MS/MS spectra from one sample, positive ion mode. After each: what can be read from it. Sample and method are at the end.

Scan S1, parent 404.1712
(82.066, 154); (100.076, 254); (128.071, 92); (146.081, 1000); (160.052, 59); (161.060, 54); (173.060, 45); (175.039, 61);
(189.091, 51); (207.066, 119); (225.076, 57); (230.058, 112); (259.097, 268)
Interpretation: Assigned ions: 259.097 C15H15O4+, 207.066 C11H11O4+, 146.081 C6H12NO3+, 128.071 C6H10NO2+, 100.076 C5H10NO+, 82.066 C5H8N+. Ion C21H26NO7+, likely [M+H]+ of C21H25NO7; structure open. Energy setting: 27.5.

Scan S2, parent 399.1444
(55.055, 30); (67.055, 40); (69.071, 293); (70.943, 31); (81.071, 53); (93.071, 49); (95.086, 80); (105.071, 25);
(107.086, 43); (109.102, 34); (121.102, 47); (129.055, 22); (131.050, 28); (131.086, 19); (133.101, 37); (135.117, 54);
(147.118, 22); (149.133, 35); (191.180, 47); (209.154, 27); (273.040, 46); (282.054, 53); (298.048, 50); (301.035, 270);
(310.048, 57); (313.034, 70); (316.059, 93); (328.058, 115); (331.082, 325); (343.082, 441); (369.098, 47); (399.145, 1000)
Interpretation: Peaks explained: 343.082 C18H15O7+, 331.082 C17H15O7+, 301.035 C15H9O7+, 69.071 C5H9+. Ion C22H23O7+, likely [M+H]+ of C22H22O7; structure open. Energy setting: 27.5.
Ranked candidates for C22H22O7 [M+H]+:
  Dodoviscin j, COc1cc(-c2oc3cc(O)cc(O)c3c(=O)c2OC)cc(CC=C(C)C)c1O 0.14
  COc1c(O)cc2oc(-c3ccc(O)c(CC=C(C)C)c3)c(OC)c(=O)c2c1O 0.06
  none of these 0.80

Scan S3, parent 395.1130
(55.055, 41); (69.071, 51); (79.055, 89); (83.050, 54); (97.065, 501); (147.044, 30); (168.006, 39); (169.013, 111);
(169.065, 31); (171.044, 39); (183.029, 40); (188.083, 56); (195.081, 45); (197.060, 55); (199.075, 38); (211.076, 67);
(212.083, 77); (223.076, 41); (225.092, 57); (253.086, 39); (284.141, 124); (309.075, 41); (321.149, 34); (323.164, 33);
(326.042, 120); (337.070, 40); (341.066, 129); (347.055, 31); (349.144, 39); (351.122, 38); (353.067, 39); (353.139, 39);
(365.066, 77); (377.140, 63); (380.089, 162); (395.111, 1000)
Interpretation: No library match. No confident formula. Small ions: 97.065 C6H9O+, 83.050 C5H7O+. Energy setting: 27.5.

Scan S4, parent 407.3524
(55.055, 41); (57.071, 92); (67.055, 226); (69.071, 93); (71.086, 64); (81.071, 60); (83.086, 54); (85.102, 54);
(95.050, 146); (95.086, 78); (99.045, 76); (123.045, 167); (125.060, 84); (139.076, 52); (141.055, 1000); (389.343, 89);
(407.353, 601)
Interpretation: Fragment formulas: 141.055 C7H9O3+, 123.045 C7H7O2+, 67.055 C5H7+. Ion C26H47O3+, likely [M+H]+ of C26H46O3; structure open. Energy setting: 27.5.
Ranked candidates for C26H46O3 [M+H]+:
  2-heptadecyl-4-hydroxy-2,3,4,6,7,8-hexahydrochromen-5-one, CCCCCCCCCCCCCCCCCC1CC(O)C2=C(CCCC2=O)O1 0.11
  CC(C)CCCC(C)CCCC(C)CCCC1(C)CCC2=C(CCC(O)C2=O)O1 (in silico) 0.07
  3-henicos-1-enyloxane-2,6-dione, CCCCCCCCCCCCCCCCCCCC=CC1CCC(=O)OC1=O 0.03
  none of these 0.79

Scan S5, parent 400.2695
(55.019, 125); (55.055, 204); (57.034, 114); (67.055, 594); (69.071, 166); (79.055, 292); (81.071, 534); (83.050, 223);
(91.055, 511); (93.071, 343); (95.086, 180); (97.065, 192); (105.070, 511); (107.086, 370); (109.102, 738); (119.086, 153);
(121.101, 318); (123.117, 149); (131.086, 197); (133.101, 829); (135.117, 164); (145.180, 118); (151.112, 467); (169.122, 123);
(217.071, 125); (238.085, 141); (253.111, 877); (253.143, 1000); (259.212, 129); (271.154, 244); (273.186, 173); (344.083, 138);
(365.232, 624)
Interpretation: Main product ions: 365.232 C21H33O5+, 133.101 C10H13+, 109.102 C8H13+. Ion C21H38NO6+, likely [M+NH4]+ of C21H34O6; structure open. Energy setting: 27.5.

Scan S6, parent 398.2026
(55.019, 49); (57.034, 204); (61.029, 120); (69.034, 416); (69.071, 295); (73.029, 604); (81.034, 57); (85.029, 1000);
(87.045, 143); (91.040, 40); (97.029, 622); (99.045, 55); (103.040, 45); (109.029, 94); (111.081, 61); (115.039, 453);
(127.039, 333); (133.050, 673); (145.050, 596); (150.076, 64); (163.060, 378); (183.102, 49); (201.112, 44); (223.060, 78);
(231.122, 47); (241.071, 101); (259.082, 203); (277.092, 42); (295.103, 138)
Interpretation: Assigned ions: 133.050 C5H9O4+, 97.029 C5H5O2+, 85.029 C4H5O2+. Tentatively C=C(C)CCOC1OC(COC2OCC(O)C(O)C2O)C(O)C(O)C1O or a related isomer (C16H28O10, [M+NH4]+). Likely class: Fatty Acyls. Energy setting: 27.5.

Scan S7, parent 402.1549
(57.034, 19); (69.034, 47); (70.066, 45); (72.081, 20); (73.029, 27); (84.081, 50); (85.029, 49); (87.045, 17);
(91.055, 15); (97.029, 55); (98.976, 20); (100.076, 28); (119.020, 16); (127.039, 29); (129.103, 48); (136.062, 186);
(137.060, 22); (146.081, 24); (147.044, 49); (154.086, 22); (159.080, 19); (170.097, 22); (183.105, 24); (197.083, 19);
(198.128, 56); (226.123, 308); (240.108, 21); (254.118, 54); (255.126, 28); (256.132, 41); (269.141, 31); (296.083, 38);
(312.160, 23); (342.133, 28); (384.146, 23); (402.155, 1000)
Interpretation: Peaks explained: 254.118 C16H16NO2+, 226.123 C15H16NO+, 198.128 C14H16N+, 97.029 C5H5O2+, 85.029 C4H5O2+, 84.081 C5H10N+. Ion C21H24NO7+, likely [M+H]+ of C21H23NO7; structure open. Energy setting: 27.5.

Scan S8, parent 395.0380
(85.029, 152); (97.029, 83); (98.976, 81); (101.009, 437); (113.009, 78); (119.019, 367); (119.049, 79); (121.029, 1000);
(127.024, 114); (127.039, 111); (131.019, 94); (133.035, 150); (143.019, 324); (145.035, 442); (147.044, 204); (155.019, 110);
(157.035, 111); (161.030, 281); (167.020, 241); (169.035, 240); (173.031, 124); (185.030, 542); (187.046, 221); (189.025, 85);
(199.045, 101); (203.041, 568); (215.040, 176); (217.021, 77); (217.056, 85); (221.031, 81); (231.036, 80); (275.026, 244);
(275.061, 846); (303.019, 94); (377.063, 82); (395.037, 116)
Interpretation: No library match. No confident formula. Small ions: 127.039 C6H7O3+, 97.029 C5H5O2+, 85.029 C4H5O2+. Energy setting: 27.5.

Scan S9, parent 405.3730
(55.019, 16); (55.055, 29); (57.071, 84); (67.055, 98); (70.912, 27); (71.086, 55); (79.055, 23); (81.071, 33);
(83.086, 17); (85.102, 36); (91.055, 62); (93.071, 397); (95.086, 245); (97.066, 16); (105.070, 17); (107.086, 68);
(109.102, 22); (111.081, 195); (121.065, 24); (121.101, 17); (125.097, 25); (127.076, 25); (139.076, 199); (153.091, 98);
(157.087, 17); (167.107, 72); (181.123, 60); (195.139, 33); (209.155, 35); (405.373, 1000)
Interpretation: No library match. Ranked ion formulas (unconfirmed): C27H49O2+ (score 0.83, explains 79%). If C27H49O2+: main product ions: 139.076 C8H11O2+, 111.081 C7H11O+, 95.086 C7H11+, 93.071 C7H9+. Energy setting: 27.5.

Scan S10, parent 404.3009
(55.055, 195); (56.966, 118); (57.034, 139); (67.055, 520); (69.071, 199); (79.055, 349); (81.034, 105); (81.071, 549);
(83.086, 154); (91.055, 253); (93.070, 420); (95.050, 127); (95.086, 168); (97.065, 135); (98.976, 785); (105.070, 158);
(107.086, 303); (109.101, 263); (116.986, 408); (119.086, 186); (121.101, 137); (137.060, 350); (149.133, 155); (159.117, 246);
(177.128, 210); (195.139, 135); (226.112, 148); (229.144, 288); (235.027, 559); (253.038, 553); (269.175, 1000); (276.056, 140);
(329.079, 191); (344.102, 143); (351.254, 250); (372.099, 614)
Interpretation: Main product ions: 137.060 C8H9O2+, 93.070 C7H9+, 81.071 C6H9+, 67.055 C5H7+. Tentative composition C21H42NO6+. Energy setting: 27.5.

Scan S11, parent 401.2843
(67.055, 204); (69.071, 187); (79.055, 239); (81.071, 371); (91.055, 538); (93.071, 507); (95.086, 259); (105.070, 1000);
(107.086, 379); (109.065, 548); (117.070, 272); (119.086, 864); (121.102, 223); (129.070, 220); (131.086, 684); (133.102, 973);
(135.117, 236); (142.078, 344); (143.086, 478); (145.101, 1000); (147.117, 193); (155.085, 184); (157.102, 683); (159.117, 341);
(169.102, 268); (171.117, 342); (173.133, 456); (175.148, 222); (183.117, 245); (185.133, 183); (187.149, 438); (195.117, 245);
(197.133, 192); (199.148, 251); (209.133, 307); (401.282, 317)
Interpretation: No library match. Ranked ion formulas (unconfirmed): C29H37O+ (score 0.86, explains 96%). If C29H37O+: peaks explained: 145.101 C11H13+, 105.070 C8H9+. Energy setting: 27.5.

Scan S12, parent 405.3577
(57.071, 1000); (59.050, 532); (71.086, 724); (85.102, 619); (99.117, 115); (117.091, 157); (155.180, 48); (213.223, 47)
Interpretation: Fragment formulas: 85.102 C6H13+, 71.086 C5H11+, 57.071 C4H9+. Tentative composition C23H49O5+. Energy setting: 27.5.

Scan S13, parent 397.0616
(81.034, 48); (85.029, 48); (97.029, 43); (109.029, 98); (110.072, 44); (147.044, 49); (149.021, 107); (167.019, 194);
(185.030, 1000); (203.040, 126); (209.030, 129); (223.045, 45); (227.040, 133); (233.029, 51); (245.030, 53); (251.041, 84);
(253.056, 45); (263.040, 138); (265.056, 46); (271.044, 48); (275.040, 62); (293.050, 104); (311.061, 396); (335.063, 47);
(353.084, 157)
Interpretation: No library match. Ranked ion formulas (unconfirmed): C13H17O14+ (score 0.90, explains 86%). If C13H17O14+: fragments: 311.061 C10H15O11+, 185.030 C4H9O8+. Losses from the precursor: C3H2O3 to 311.061. Energy setting: 27.5.

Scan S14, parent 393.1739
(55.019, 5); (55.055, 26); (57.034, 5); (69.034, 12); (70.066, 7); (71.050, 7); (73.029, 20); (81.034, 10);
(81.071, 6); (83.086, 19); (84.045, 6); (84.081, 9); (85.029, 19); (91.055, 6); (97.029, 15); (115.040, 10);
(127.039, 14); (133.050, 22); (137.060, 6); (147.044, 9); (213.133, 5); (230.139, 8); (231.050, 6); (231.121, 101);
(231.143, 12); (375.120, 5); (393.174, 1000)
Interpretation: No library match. No confident formula. Losses from the precursor: C6H10O5 to 231.121. Small ions: 133.050 C5H9O4+, 127.039 C6H7O3+, 115.040 C5H7O3+. Energy setting: 27.5.

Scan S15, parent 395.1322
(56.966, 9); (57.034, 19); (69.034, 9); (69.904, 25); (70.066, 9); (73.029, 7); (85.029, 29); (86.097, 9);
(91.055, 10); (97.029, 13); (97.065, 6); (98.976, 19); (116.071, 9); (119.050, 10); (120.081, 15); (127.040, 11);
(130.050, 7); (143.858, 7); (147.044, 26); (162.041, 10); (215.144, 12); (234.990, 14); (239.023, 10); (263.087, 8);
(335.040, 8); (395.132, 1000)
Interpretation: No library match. No confident formula. Small ions: 120.081 C8H10N+, 97.029 C5H5O2+, 85.029 C4H5O2+. Commonly read as 120.081 (phenylalanine immonium), though other structures fit. Energy setting: 27.5.

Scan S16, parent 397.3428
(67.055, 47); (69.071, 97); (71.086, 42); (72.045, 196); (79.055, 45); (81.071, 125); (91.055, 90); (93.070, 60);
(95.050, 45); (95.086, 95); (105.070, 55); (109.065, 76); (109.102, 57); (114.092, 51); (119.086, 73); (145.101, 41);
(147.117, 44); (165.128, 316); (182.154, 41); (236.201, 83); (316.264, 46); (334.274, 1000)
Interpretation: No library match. Ranked ion formulas (unconfirmed): C23H45N2O3+ (score 0.66, explains 85%). Top candidate: [M+H]+ of C23H44N2O3. If C23H45N2O3+: peaks explained: 334.274 C21H36NO2+, 165.128 C11H17O+, 72.045 C3H6NO+. Energy setting: 27.5.
